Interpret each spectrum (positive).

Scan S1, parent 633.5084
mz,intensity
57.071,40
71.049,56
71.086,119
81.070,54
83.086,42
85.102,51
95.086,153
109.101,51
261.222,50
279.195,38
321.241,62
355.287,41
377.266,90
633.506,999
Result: Tentative composition C39H69O6+. Estimated probability 0.76. Retention time: 10.2 min.
Assigned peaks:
633.506 C39H69O6+ (precursor)
279.195 C17H27O3+
261.222 C18H29O+
109.101 C8H13+
95.086 C7H11+
85.102 C6H13+
83.086 C6H11+
81.070 C6H9+
71.086 C5H11+
71.049 C4H7O+
57.071 C4H9+

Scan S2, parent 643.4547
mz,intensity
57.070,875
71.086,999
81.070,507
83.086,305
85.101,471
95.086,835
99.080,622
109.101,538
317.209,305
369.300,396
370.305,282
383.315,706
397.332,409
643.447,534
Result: By mass alone: 109.101 C8H13+, 99.080 C6H11O+, 95.086 C7H11+, 85.101 C6H13+, 83.086 C6H11+, 81.070 C6H9+, 71.086 C5H11+, 57.070 C4H9+. Retention time: 9.9 min.

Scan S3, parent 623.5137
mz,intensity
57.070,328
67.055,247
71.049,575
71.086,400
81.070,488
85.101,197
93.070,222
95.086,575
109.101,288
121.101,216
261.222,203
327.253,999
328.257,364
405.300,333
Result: By mass alone: 121.101 C9H13+, 109.101 C8H13+, 95.086 C7H11+, 93.070 C7H9+, 85.101 C6H13+, 81.070 C6H9+, 71.086 C5H11+, 71.049 C4H7O+, 67.055 C5H7+, 57.070 C4H9+. Retention time: 10.3 min.

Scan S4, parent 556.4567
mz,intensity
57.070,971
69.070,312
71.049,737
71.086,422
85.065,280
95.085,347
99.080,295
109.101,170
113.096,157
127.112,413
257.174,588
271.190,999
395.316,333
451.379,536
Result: Tentative composition C32H62NO6+. Retention time: 10.1 min.
Assigned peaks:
451.379 C28H51O4+
395.316 C24H43O4+
271.190 C15H27O4+
257.174 C14H25O4+
127.112 C8H15O+
113.096 C7H13O+
109.101 C8H13+
99.080 C6H11O+
95.085 C7H11+
85.065 C5H9O+
71.086 C5H11+
71.049 C4H7O+
69.070 C5H9+
57.070 C4H9+

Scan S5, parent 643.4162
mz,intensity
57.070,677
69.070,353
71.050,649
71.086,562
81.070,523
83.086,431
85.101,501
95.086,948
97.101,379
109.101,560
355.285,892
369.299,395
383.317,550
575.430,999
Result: Tentative formulas, best first: C36H60NaO8+ 0.11. By mass alone: 109.101 C8H13+, 97.101 C7H13+, 95.086 C7H11+, 85.101 C6H13+, 83.086 C6H11+, 81.070 C6H9+, 71.086 C5H11+, 71.050 C4H7O+, 69.070 C5H9+, 57.070 C4H9+. Retention time: 10.3 min.

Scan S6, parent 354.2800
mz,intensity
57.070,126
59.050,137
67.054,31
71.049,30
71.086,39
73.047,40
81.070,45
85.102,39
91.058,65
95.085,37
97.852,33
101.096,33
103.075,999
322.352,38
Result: By mass alone: 103.075 C5H11O2+, 59.050 C3H7O+, 57.070 C4H9+. Retention time: 10.4 min.

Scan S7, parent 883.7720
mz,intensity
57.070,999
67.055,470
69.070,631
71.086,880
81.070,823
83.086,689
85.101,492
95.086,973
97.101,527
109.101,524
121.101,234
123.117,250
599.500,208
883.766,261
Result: Ion C55H104NaO6+, likely [M+Na]+ of C55H104O6; structure open. Likely class: Glycerolipids. Estimated probability 0.90. Retention time: 9.9 min.
Assigned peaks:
883.766 C55H104NaO6+ (precursor)
599.500 C37H68NaO4+
123.117 C9H15+
121.101 C9H13+
109.101 C8H13+
97.101 C7H13+
95.086 C7H11+
85.101 C6H13+
83.086 C6H11+
81.070 C6H9+
71.086 C5H11+
69.070 C5H9+
67.055 C5H7+
57.070 C4H9+

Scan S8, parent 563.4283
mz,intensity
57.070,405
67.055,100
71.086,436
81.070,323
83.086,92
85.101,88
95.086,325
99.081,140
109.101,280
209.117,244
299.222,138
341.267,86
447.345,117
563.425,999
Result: Tentative formulas, best first: C34H59O6+ 0.19. By mass alone: 109.101 C8H13+, 99.081 C6H11O+, 95.086 C7H11+, 85.101 C6H13+, 83.086 C6H11+, 81.070 C6H9+, 71.086 C5H11+, 67.055 C5H7+, 57.070 C4H9+. Retention time: 10.3 min.

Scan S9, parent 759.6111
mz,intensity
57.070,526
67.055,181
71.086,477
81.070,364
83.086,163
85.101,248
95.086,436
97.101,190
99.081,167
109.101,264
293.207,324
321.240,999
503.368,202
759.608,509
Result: Tentative formulas, best first: C42H83N2O9+ 0.19. By mass alone: 109.101 C8H13+, 99.081 C6H11O+, 97.101 C7H13+, 95.086 C7H11+, 85.101 C6H13+, 83.086 C6H11+, 81.070 C6H9+, 71.086 C5H11+, 67.055 C5H7+, 57.070 C4H9+. Retention time: 10.2 min.

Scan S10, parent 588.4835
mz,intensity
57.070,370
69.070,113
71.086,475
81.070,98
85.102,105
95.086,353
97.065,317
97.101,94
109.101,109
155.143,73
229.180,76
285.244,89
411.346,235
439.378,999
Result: Tentative composition C33H66NO7+. Retention time: 10.0 min.
Assigned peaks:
439.378 C27H51O4+
411.346 C25H47O4+
285.244 C17H33O3+
229.180 C13H25O3+
155.143 C10H19O+
109.101 C8H13+
97.101 C7H13+
97.065 C6H9O+
95.086 C7H11+
85.102 C6H13+
81.070 C6H9+
71.086 C5H11+
69.070 C5H9+
57.070 C4H9+

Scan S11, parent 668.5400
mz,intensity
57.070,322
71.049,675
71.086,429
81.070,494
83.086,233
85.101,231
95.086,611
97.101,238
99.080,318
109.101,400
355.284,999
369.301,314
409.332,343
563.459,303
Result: By mass alone: 109.101 C8H13+, 99.080 C6H11O+, 97.101 C7H13+, 95.086 C7H11+, 85.101 C6H13+, 83.086 C6H11+, 81.070 C6H9+, 71.086 C5H11+, 71.049 C4H7O+, 57.070 C4H9+. Retention time: 10.3 min.

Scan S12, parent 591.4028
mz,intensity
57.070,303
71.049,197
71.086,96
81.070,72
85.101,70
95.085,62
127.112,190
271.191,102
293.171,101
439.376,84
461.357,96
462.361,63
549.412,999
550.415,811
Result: Tentative composition C33H60KO6+. Another ion of the same compound would help confirm this. Retention time: 10.2 min.

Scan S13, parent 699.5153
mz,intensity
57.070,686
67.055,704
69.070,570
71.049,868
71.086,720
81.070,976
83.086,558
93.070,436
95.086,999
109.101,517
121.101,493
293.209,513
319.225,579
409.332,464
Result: Tentative formulas, best first: C41H72NaO7+ 0.14. By mass alone: 121.101 C9H13+, 109.101 C8H13+, 95.086 C7H11+, 93.070 C7H9+, 83.086 C6H11+, 81.070 C6H9+, 71.086 C5H11+, 71.049 C4H7O+, 69.070 C5H9+, 67.055 C5H7+, 57.070 C4H9+. Retention time: 10.3 min.

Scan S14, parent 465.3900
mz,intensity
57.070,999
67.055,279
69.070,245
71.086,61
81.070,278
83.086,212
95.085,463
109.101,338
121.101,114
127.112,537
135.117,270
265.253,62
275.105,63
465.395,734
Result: Tentative formulas, best first: C24H53N2O6+ 0.32. By mass alone: 135.117 C10H15+, 127.112 C8H15O+, 121.101 C9H13+, 109.101 C8H13+, 95.085 C7H11+, 83.086 C6H11+, 81.070 C6H9+, 71.086 C5H11+, 69.070 C5H9+, 67.055 C5H7+, 57.070 C4H9+. Retention time: 10.3 min.

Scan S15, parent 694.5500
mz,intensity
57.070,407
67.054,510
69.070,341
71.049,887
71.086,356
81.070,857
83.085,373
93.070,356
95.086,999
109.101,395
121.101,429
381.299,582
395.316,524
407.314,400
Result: By mass alone: 121.101 C9H13+, 109.101 C8H13+, 95.086 C7H11+, 93.070 C7H9+, 83.085 C6H11+, 81.070 C6H9+, 71.086 C5H11+, 71.049 C4H7O+, 69.070 C5H9+, 67.054 C5H7+, 57.070 C4H9+. Retention time: 10.3 min.

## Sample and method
Source given for the study: food fermentation metagenome
Instrument: Q Exactive
Preparation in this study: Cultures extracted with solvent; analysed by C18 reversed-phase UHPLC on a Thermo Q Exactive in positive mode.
Method: C18 RP-UHPLC positive, Q Exactive
Dataset: cheese cultures - Jan 2018
Keywords: cheese, bacteria, fungi, untargeted
